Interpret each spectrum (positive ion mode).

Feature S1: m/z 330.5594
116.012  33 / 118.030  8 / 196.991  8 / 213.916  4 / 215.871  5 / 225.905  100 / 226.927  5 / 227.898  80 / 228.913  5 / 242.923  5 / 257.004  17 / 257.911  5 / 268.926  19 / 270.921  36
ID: Reads as inorganic or metal-containing ion. (p = 0.65). Retention 6.6 min.

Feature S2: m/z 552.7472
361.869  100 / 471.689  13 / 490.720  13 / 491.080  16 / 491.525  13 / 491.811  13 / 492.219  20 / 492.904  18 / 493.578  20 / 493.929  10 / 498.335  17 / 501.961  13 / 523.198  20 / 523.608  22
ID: Reads as inorganic or metal-containing ion. (p = 0.65). Retention 18.5 min.

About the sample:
Organism: Fungi
Instrument: amaZon X
Study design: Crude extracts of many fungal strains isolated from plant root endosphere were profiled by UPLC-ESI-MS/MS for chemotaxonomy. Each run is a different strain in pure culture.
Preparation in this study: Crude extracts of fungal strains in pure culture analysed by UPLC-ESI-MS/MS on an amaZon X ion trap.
Run details: setting: root endosphere isolate; method: UPLC-ESI-MS/MS, amaZon X; material: crude extract of pure fungal culture
Dataset: Metabolomics-based chemotaxonomy of root endophytic fungi - UPLC-ESI-MS/MS dataset
Accession: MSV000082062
